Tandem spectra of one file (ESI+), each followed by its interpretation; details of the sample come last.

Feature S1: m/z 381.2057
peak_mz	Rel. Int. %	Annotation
129.0428	7
158.9904	9
159.0769	9
159.1195	11
161.0954	7	C11H13O+
165.0161	7
177.0240	7
185.9331	13
199.1112	7	C14H15O+
200.9007	9
217.0462	15
237.0776	8
241.0900	10
247.0225	12
255.0689	9
257.0817	34	C15H13O4+
268.0891	7
271.0936	46
284.0847	7
297.1122	16	C18H17O4+ (loss of C6H12)
297.8318	7
300.8958	9
308.8938	11
313.1435	100	C19H21O4+ (loss of C5H8)
313.9422	7
314.1490	34
320.1896	10
321.3989	12
332.9011	8
335.8633	9
336.1574	10
341.1388	8
341.8482	7
371.8602	9
379.0840	7
379.3108	8
Call: C24H29O4+; most likely C24H28O4 as [M+H]+. No structure assigned. Class: Coumarins and derivatives. A better scan would help confirm this. Estimated probability 0.81. tR 9.5 min.
Ranked candidates for C24H28O4 [M+H]+: Ponfolin, C=CC(C)(C)Oc1c2c(c(C(C)(C)C=C)c3oc(=O)ccc13)OC(C)(C)C=C2, p=0.39; Clausarin, C=CC(C)(C)c1cc2c(O)c3c(c(C(C)(C)C=C)c2oc1=O)OC(C)(C)C=C3, p=0.05; not listed, p=0.56

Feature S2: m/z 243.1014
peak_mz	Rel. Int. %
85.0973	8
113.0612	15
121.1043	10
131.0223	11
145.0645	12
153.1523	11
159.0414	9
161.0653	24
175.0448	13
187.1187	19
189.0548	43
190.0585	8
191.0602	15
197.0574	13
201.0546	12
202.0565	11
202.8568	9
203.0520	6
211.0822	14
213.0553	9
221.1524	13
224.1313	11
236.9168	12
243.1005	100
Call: Best ion formula, uncertain: C15H15O3+. tR 9.4 min.

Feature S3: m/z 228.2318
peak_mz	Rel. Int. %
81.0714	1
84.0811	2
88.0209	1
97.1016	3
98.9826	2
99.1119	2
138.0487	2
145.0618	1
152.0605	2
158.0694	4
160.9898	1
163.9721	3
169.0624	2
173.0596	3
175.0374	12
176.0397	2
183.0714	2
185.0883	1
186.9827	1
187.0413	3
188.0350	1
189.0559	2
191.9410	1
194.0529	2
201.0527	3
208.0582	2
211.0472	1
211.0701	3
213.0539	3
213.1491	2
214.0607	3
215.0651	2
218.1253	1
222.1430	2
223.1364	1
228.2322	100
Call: Best ion formula, uncertain: C14H30NO+. A better scan would help confirm this. tR 9.5 min.

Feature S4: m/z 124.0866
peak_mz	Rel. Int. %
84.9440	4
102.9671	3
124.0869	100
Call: Best ion formula, uncertain: C6H10N3+. A better scan would help confirm this. tR 9.5 min.

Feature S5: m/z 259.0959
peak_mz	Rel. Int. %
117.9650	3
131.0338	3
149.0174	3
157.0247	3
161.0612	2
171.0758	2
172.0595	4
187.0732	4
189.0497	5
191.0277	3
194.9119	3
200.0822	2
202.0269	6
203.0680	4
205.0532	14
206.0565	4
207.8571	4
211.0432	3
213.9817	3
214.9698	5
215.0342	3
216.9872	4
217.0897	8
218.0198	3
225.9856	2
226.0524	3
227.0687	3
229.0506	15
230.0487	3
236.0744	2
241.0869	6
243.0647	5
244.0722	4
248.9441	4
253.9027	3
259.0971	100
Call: Best ion formula, uncertain: C15H15O4+. tR 9.7 min.

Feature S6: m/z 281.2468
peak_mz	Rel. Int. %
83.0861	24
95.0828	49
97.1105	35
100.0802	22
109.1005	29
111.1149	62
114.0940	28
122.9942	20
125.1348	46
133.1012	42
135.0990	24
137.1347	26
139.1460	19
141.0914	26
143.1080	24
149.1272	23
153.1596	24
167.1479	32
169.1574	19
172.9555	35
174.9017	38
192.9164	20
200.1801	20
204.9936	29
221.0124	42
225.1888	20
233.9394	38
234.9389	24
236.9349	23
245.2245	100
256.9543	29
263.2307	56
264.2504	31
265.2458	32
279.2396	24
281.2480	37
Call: Composition C18H33O2+; not identified further. Some main peaks are unassigned, so the spectrum may be mixed. tR 9.6 min.

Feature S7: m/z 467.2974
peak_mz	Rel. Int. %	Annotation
119.0894	1
123.1143	1
161.1318	1	C12H17+
163.1441	2
169.0381	1
183.1713	2
202.0551	1
203.1674	2
227.0580	2
227.0893	14
241.2164	14	C15H29O2+
242.2226	4
245.1338	2
251.9213	1
267.1330	1
298.0610	1
299.1673	1
302.8752	1
309.1641	1	C15H26NaO5+
314.1347	1
321.1366	1
339.2844	1	C19H40NaO3+
350.2534	1
402.2098	1
409.2608	2
429.3081	1
429.9442	1
431.2251	1
432.0325	1
444.8771	1
445.8158	1
464.2564	1
464.8023	1
465.3105	2
465.3558	1
467.2975	100	C24H44NaO7+ precursor
Call: Best ion formula, uncertain: C24H44NaO7+. Another ion of the same compound would help confirm this. Estimated probability 0.80. tR 9.3 min.

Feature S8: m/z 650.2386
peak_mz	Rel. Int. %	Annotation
119.0866	3	C9H11+
140.9579	3
189.0618	3
201.0515	3
207.0921	3
213.0578	3
239.0782	3
253.1328	3
255.0672	6
257.0775	3
258.0858	7
262.2285	3
283.0443	6	C12H11O8+
297.0623	3
310.0742	4
310.1073	38	C18H16NO4+
311.1012	5
313.1396	5
322.0693	3	C18H12NO5+
324.0820	4
338.1032	51	C19H16NO5+
339.0998	11	C23H15O3+
340.1163	19	C19H18NO5+
341.1150	4	C23H17O3+
419.8477	3
432.2080	3
455.1319	3	C24H23O9+
471.4093	4
473.3116	4
480.8022	3
495.7521	3
512.7858	3
539.2883	3
603.3074	3
648.2723	4
650.2402	100	C38H36NO9+ precursor
Call: C38H36NO9+; most likely C38H35NO9 as [M+H]+. No structure assigned. Estimated probability 0.70. tR 9.4 min.

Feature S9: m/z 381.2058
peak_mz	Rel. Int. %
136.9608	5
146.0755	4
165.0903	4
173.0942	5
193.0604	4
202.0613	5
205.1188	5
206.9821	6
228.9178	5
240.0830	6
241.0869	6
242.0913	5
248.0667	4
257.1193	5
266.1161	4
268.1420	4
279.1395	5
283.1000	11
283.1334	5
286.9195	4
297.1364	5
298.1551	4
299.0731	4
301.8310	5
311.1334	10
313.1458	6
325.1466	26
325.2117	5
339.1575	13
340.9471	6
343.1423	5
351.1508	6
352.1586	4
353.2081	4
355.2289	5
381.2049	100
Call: Composition C24H29O4+; not identified further. A better scan would help confirm this. tR 9.8 min.

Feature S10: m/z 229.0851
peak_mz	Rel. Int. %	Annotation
97.0879	1
102.0534	2
107.0595	2
119.0561	1
119.9667	2
121.0272	2	C7H5O2+
127.0520	1
128.0636	2
131.0547	3
145.0985	2
145.9639	3
155.0867	1	C12H11+ (loss of C2H2O3)
159.0424	7	C10H7O2+ (loss of C4H6O)
165.0665	2
167.0947	2
169.0692	2
170.0701	2
170.0995	1
173.0594	3	C11H9O2+ (loss of C3H4O)
173.0914	1
175.0389	21	C10H7O3+ (loss of C4H6)
176.0524	2
181.9541	1
183.0803	1	C13H11O+ (loss of CH2O2)
184.0811	1
186.0465	2
187.0344	9
187.0742	4	C12H11O2+ (loss of C2H2O)
189.0487	2
201.0333	2
204.9642	3
211.0784	1
213.0560	6	C13H9O3+ (loss of CH4)
214.0620	13
215.0655	2
229.0848	100	C14H13O3+ precursor
Call: C14H13O3+; most likely C14H12O3 as [M+H]+. No structure assigned. Estimated probability 0.84. tR 9.8 min.
Ranked candidates for C14H12O3 [M+H]+: Seselin, CC1(C)C=Cc2c(ccc3ccc(=O)oc23)O1, p=0.24; 2,2-dimethylpyrano[2,3-b]chromen-5-one, CC1(C)C=Cc2c(oc3ccccc3c2=O)O1, p=0.10; 2,2-dimethylpyrano[3,2-h]chromen-9-one, CC1(C)C=Cc2ccc3ccc(=O)oc3c2O1, p=0.05; not listed, p=0.61

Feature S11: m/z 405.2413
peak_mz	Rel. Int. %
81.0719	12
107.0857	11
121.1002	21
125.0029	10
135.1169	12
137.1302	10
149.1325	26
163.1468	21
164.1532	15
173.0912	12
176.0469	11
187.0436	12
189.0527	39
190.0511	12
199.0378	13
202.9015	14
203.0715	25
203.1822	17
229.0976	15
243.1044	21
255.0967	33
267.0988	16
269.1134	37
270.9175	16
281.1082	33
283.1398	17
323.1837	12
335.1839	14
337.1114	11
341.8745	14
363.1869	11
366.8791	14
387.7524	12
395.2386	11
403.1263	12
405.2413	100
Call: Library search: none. Formula: undetermined. By mass alone: 149.1325 C11H17+, 135.1169 C10H15+, 107.0857 C8H11+. tR 9.8 min.

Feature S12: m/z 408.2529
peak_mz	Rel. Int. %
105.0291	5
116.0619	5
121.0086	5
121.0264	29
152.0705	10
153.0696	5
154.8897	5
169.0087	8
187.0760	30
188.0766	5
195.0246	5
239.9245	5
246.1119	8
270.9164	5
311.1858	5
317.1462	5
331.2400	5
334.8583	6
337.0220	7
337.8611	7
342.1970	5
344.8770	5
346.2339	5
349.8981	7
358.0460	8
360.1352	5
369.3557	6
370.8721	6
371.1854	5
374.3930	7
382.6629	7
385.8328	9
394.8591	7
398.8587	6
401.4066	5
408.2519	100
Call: Best ion formula, uncertain: C26H34NO3+. A better scan would help confirm this. tR 9.2 min.

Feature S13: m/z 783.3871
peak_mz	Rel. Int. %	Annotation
111.0793	4
227.0344	3
229.0866	3
234.1507	5
273.1364	4
276.9418	3
334.1162	25
335.1227	44	C19H20NaO4+
336.1285	11
337.1259	5
344.9682	5
348.2362	4
403.1392	4
403.1866	100
404.1942	27
405.2019	4
424.0983	3
444.2142	4
448.1556	4
450.2397	5
451.7460	3
457.7769	4
464.6969	3
491.0042	5
564.8014	4
580.5801	3
599.7572	3
617.7432	4
657.5325	4
664.2349	4
741.3026	4
766.4299	5
769.3590	4
781.1628	4
781.5521	5
783.3925	6	C48H56NaO8+ precursor
Call: Best ion formula, uncertain: C48H56NaO8+. Class: Coumarins and derivatives. Estimated probability 0.86. tR 9.3 min.

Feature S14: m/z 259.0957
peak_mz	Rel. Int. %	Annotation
133.0617	4
143.0128	2
144.0496	2
153.0638	2
161.0582	2	C10H9O2+ (loss of C5H6O2)
184.0514	2
189.0528	8	C11H9O3+ (loss of C4H6O)
192.9239	3
203.0350	2	C11H7O4+ (loss of C4H8)
203.0689	2	C12H11O3+ (loss of C3H4O)
204.9883	2
205.0487	11	C11H9O4+ (loss of C4H6)
206.0580	3
207.0940	2
212.9273	1
214.0581	2
215.0892	3
216.0430	1
216.9459	2
217.0081	2
217.0491	8	C12H9O4+ (loss of C3H6)
218.0549	2
227.0719	2	C14H11O3+ (loss of CH4O)
229.0515	5
229.0898	3
231.0612	2
231.1028	4	C14H15O3+ (loss of CO)
231.9142	2
234.9401	3
235.8958	2
243.0653	6	C14H11O4+ (loss of CH4)
243.1052	2
244.0706	4
252.9462	7
254.9503	2
259.0958	100	C15H15O4+ precursor
Call: C15H15O4+; most likely C15H14O4 as [M+H]+. No structure assigned. Estimated probability 0.74. tR 9.2 min.
Ranked candidates for C15H14O4 [M+H]+: Ptaeroxylin, CC1=CCc2c(cc3oc(C)cc(=O)c3c2O)OC1, p=0.14; not listed, p=0.86

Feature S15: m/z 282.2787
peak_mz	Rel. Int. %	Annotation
81.0696	3	C6H9+
83.0868	5	C6H11+
95.0843	4	C7H11+
97.1010	5	C7H13+
100.0782	2
111.1148	4
114.0911	4	C6H12NO+
115.0943	1
125.1322	2	C9H17+
128.1066	1	C7H14NO+
131.0500	1
135.1175	2	C10H15+
137.1379	1
139.1159	4
141.9808	2
157.1419	1
165.1666	1
170.1532	2	C10H20NO+
177.1600	2
184.1653	2
201.9273	1
203.0204	2
213.0552	2
222.0140	1
224.0771	2
226.2174	3	C14H28NO+ (loss of C4H8)
247.2428	10	C18H31+ (loss of H2O + NH3)
248.2423	3
251.1387	7
260.1508	2
265.2504	12	C18H33O+ (loss of NH3)
266.2515	2
272.1072	1
275.9128	1
277.9964	1
282.2786	100	C18H36NO+ precursor
Call: C18H36NO+; most likely C18H35NO as [M+H]+. No structure assigned. Estimated probability 0.75. tR 9.3 min.

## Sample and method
Organism: Citrus sinensis
MS platform: maXis 4G
Preparation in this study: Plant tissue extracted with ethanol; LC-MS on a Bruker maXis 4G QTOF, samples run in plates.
Sample metadata: hlb disease rating: 1.5; genotype: rootstock: Sour Orange; strain: Parson Brown; material: Roots; health: Survivor
Data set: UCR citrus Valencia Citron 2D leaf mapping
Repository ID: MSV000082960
